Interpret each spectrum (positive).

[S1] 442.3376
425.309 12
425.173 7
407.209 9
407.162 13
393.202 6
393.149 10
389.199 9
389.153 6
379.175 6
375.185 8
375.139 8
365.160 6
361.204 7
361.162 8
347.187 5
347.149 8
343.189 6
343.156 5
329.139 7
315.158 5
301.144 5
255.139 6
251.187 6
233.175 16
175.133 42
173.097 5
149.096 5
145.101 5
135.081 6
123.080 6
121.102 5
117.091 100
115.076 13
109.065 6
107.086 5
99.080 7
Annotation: Low-mass fragments fit 135.081 C9H11O+, 117.091 C6H13O2+, 115.076 C6H11O2+, 109.065 C7H9O+, 99.080 C6H11O+. No formula scored well. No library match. It comes off at 7.1 min.

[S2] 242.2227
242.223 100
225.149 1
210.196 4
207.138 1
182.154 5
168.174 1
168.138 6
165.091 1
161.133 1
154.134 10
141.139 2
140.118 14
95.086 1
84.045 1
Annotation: Low-mass fragments fit 168.138 C10H18NO+, 154.134 C8H16N3+, 141.139 C8H17N2+, 140.118 C7H14N3+, 84.045 C4H6NO+. No formula scored well. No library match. It comes off at 7.1 min.

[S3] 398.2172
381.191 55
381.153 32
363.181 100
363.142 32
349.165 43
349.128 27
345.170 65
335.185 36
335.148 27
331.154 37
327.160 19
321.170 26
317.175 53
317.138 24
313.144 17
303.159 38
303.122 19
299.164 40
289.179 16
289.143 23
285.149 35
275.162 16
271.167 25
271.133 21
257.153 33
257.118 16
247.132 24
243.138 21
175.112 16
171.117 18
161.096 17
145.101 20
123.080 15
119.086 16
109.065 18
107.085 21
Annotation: Low-mass fragments fit 171.117 C13H15+, 145.101 C11H13+, 119.086 C9H11+, 109.065 C7H9O+, 107.085 C8H11+. No formula scored well. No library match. It comes off at 7.1 min.

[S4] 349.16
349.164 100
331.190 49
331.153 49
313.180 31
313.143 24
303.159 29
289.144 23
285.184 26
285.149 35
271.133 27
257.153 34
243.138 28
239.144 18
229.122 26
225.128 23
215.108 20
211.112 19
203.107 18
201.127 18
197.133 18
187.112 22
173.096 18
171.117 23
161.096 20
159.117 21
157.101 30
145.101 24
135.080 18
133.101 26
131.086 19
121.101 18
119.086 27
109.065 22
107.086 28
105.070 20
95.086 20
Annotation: Likely calcium adduct ion: CaC14H31NO4S+. It comes off at 7.1 min.

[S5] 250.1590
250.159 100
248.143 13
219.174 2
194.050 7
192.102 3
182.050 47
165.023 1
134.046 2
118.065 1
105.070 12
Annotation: Low-mass fragments fit 105.070 C8H9+. No formula scored well. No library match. It comes off at 7.1 min.

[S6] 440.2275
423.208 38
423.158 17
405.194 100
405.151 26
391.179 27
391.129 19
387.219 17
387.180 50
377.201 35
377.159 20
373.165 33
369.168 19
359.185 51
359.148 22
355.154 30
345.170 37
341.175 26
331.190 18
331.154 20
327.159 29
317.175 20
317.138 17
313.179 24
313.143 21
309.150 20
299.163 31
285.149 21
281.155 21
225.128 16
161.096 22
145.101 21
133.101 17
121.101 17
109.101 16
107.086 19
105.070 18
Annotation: Low-mass fragments fit 145.101 C11H13+, 133.101 C10H13+, 121.101 C9H13+, 107.086 C8H11+, 105.070 C8H9+. No formula scored well. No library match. It comes off at 7.1 min.

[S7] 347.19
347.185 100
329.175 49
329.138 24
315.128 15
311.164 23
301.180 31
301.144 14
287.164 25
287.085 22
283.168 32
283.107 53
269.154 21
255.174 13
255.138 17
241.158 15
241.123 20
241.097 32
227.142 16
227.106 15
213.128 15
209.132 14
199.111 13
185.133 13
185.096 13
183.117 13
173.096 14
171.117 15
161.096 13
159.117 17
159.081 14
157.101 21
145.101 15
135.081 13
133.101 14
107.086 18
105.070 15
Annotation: Low-mass fragments fit 171.117 C13H15+, 159.117 C12H15+, 157.101 C12H13+, 107.086 C8H11+, 105.070 C8H9+. No formula scored well. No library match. It comes off at 7.1 min.

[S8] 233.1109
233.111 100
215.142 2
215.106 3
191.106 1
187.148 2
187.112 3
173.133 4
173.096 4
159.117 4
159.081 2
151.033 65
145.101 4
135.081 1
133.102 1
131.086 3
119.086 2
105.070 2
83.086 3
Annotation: Low-mass fragments fit 173.133 C13H17+, 159.117 C12H15+, 145.101 C11H13+. No formula scored well. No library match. It comes off at 7.1 min.

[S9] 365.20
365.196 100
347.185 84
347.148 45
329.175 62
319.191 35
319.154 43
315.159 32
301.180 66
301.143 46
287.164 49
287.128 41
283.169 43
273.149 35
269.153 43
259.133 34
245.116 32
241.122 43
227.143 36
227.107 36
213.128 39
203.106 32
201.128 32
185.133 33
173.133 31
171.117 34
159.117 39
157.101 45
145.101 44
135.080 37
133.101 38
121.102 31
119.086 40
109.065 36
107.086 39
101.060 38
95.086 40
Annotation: Likely calcium adduct ion: CaC16H36NO3Cl+. It comes off at 7.2 min.

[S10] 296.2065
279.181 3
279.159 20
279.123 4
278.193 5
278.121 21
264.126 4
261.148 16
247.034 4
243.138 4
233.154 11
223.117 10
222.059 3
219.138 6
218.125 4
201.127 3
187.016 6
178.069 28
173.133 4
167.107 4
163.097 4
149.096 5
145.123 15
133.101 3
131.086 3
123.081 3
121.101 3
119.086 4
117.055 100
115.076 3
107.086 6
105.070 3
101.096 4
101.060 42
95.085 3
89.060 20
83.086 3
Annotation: Low-mass fragments fit 145.123 C8H17O2+, 89.060 C4H9O2+. No formula scored well. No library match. It comes off at 7.2 min.

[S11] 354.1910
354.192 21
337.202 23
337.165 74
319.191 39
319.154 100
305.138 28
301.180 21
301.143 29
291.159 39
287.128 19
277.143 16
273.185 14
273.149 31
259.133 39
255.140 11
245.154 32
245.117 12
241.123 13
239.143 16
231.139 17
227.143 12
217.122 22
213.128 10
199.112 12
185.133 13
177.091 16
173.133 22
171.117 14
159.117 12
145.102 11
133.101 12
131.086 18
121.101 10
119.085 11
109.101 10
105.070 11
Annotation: Low-mass fragments fit 173.133 C13H17+, 171.117 C13H15+, 159.117 C12H15+, 133.101 C10H13+, 131.086 C10H11+. No formula scored well. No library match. It comes off at 7.2 min.

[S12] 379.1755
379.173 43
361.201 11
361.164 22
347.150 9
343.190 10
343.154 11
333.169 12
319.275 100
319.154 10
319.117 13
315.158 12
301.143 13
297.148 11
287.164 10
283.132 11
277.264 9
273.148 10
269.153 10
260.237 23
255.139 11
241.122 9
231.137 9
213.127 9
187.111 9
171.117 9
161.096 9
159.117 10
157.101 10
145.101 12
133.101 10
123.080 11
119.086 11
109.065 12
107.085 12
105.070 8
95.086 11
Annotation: Low-mass fragments fit 145.101 C11H13+, 123.080 C8H11O+, 119.086 C9H11+, 109.065 C7H9O+, 107.085 C8H11+. No formula scored well. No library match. It comes off at 7.2 min.

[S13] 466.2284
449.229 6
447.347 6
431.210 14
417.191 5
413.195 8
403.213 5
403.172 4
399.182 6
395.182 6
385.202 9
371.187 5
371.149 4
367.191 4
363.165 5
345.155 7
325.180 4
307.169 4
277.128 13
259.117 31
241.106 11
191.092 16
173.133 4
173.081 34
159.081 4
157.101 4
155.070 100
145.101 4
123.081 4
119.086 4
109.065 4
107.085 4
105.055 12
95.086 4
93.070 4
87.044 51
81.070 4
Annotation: Low-mass fragments fit 155.070 C8H11O3+, 105.055 C4H9O3+, 87.044 C4H7O2+. No formula scored well. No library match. It comes off at 7.2 min.

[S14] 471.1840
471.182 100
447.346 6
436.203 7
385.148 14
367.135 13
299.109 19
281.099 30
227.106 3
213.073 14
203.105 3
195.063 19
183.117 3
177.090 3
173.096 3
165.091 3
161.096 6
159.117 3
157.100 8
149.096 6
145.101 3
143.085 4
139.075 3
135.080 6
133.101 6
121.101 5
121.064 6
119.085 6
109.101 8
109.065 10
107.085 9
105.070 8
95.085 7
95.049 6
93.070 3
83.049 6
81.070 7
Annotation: Low-mass fragments fit 109.101 C8H13+, 109.065 C7H9O+, 107.085 C8H11+, 105.070 C8H9+, 81.070 C6H9+. No formula scored well. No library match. It comes off at 7.3 min.

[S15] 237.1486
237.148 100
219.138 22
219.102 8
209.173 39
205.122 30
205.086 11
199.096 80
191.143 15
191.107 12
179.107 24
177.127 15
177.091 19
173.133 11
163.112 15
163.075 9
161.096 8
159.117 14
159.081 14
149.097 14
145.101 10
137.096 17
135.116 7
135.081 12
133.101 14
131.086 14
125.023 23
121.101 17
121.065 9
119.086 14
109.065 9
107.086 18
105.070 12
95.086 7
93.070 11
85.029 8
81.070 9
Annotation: Low-mass fragments fit 163.112 C11H15O+, 137.096 C9H13O+, 125.023 C6H5O3+, 121.101 C9H13+, 107.086 C8H11+. No formula scored well. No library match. It comes off at 7.3 min.

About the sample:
Source given for the study: environmental samples
Acquired on: Q Exactive
Study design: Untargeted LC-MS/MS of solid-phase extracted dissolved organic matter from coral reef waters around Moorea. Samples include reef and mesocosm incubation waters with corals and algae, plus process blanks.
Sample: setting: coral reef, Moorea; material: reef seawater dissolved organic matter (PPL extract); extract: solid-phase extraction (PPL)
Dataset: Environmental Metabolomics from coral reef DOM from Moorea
